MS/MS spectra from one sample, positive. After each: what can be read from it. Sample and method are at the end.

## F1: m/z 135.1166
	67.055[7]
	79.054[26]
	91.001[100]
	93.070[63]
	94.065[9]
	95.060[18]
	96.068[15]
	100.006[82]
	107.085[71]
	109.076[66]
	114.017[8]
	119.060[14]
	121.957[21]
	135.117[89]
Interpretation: The ion is C10H15+. May be an in-source fragment. RT = 9.3 min

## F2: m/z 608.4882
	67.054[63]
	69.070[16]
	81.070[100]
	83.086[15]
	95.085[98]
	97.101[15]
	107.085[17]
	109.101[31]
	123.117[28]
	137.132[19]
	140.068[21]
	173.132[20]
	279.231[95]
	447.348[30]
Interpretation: Candidate ion formulas, none certain: C36H66NO6+ (score 0.89, explains 96%). Assuming C36H66NO6+: fragments: 447.348 C28H47O4+, 279.231 C18H31O2+, 173.132 C13H17+, 137.132 C10H17+, 123.117 C9H15+, 109.101 C8H13+, 107.085 C8H11+, 97.101 C7H13+, 95.085 C7H11+, 83.086 C6H11+, 81.070 C6H9+, 69.070 C5H9+, 67.054 C5H7+. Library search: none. RT = 9.3 min

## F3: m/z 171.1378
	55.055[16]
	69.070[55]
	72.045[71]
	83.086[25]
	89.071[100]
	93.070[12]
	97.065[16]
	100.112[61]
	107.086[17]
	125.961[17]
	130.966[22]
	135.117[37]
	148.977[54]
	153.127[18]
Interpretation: The ion is C10H19O2+. Some main peaks are unassigned, so the spectrum may be mixed. RT = 9.2 min

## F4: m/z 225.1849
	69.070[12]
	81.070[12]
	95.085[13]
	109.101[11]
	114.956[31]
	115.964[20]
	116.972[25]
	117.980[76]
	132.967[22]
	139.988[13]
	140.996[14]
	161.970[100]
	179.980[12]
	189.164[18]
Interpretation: Best ion formula, uncertain: C14H25O2+. This spectrum alone may not be enough to confirm it. Some main peaks are unassigned, so the spectrum may be mixed. RT = 9.2 min

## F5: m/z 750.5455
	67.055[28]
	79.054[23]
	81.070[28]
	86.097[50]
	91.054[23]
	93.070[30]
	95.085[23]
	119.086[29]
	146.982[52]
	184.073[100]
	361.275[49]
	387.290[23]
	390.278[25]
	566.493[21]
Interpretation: By mass alone: 119.086 C9H11+, 95.085 C7H11+, 93.070 C7H9+, 91.054 C7H7+, 86.097 C5H12N+, 81.070 C6H9+, 79.054 C6H7+, 67.055 C5H7+. Commonly read as 91.054 (benzyl or tropylium), though other structures fit. No confident formula. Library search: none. RT = 9.3 min

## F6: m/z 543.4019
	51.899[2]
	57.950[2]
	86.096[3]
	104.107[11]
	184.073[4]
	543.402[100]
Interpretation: By mass alone: 104.107 C5H14NO+, 86.096 C5H12N+. Commonly read as 104.107 (choline), though other structures fit. No confident formula. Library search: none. RT = 9.5 min

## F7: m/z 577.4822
	67.055[24] (C5H7+)
	69.070[39] (C5H9+)
	81.070[67] (C6H9+)
	83.086[39] (C6H11+)
	95.085[37] (C7H11+)
	97.101[36] (C7H13+)
	105.070[28] (C8H9+)
	109.101[21] (C8H13+)
	119.085[26] (C9H11+)
	121.101[30] (C9H13+)
	123.117[37] (C9H15+)
	147.117[100] (C11H15+)
	165.127[57] (C11H17O+)
	577.484[29] (C36H65O5+ precursor)
Interpretation: Best ion formula, uncertain: C36H65O5+. This spectrum alone may not be enough to confirm it. RT = 9.3 min

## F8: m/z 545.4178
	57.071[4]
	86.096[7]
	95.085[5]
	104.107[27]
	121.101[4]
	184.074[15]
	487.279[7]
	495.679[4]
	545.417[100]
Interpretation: By mass alone: 121.101 C9H13+, 104.107 C5H14NO+, 95.085 C7H11+, 86.096 C5H12N+, 57.071 C4H9+. Commonly read as 104.107 (choline), though other structures fit. No confident formula. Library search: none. RT = 9.4 min

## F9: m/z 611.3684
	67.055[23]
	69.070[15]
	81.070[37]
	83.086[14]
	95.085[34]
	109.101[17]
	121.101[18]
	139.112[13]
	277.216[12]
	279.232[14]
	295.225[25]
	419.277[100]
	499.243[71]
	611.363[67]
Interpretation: By mass alone: 139.112 C9H15O+, 121.101 C9H13+, 109.101 C8H13+, 95.085 C7H11+, 83.086 C6H11+, 81.070 C6H9+, 69.070 C5H9+, 67.055 C5H7+. Candidate ion formulas, none certain: C35H51N2O7+ (score 0.27, explains 90%). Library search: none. RT = 9.5 min

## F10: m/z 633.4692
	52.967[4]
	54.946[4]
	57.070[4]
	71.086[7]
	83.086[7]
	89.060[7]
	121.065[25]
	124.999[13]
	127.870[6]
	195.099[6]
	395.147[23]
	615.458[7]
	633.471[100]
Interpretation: Mass differences fit H2O to 615.458. By mass alone: 121.065 C8H9O+, 89.060 C4H9O2+, 83.086 C6H11+, 71.086 C5H11+, 57.070 C4H9+. Commonly read as 89.060 (polyethylene glycol unit), though other structures fit. No confident formula. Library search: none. RT = 9.4 min

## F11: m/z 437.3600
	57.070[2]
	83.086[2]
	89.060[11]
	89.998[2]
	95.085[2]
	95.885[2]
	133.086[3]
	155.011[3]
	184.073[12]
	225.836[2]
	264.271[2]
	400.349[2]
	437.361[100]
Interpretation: By mass alone: 133.086 C6H13O3+, 95.085 C7H11+, 89.060 C4H9O2+, 83.086 C6H11+, 57.070 C4H9+. Commonly read as 133.086 (polyethylene glycol unit), 89.060 (polyethylene glycol unit), though other structures fit. No confident formula. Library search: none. RT = 9.5 min

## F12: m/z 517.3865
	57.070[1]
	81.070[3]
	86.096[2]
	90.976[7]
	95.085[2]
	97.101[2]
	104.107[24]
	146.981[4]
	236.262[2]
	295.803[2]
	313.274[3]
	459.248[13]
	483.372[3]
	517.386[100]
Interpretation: By mass alone: 104.107 C5H14NO+, 97.101 C7H13+, 95.085 C7H11+, 86.096 C5H12N+, 81.070 C6H9+, 57.070 C4H9+. Commonly read as 104.107 (choline), though other structures fit. No confident formula. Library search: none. RT = 9.3 min

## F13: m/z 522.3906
	67.054[18] (C5H7+)
	69.070[20] (C5H9+)
	81.070[27] (C6H9+)
	83.086[19] (C6H11+)
	86.096[17] (C5H12N+)
	95.085[16] (C7H11+)
	104.107[38] (C5H14NO+)
	109.101[15] (C8H13+)
	184.073[47] (C5H15NO4P+)
	350.378[100] (C24H48N+)
	351.380[22]
	368.388[47] (C24H50NO+)
	504.384[21]
	522.394[19] (C27H57NO6P+ precursor)
Interpretation: A weak lead: LPC O-19:1, C27H56NO6P, [M+H]+. RT = 9.3 min

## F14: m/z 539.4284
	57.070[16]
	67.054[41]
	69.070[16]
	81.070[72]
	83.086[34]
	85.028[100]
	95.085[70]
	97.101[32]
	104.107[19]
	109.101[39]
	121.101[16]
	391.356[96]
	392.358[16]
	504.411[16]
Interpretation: By mass alone: 121.101 C9H13+, 109.101 C8H13+, 104.107 C5H14NO+, 97.101 C7H13+, 95.085 C7H11+, 85.028 C4H5O2+, 83.086 C6H11+, 81.070 C6H9+, 69.070 C5H9+, 67.054 C5H7+, 57.070 C4H9+. Commonly read as 104.107 (choline), though other structures fit. No confident formula. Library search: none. RT = 9.4 min

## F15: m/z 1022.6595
	250.253[9] (C17H32N+)
	262.252[100] (C18H32N+)
	263.256[8]
	280.264[12] (C18H34NO+)
	500.480[3]
	518.492[24] (C34H64NO2+)
Interpretation: Ion C52H96NO18+, likely [M+H]+ of C52H95NO18; structure open. Class: Sphingolipids. RT = 9.5 min.
Candidates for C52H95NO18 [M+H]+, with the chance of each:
CCCCCCCCCC=CCCC=CC(O)C(COC1OC(CO)C(OC2OC(CO)C(OC3OC(CO)C(O)C(O)C3O)C(O)C2O)C(O)C1O)NC(=O)CCCCCCCCCCCCCCC 0.10
not listed 0.90

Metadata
Species: Homo sapiens
Instrument: Q Exactive
Material: serum (NIST SRM 1950)
Extract: 80% ethanol
Dose: dilution factor 1
Method: Kinetex 1.3 um C18
Study: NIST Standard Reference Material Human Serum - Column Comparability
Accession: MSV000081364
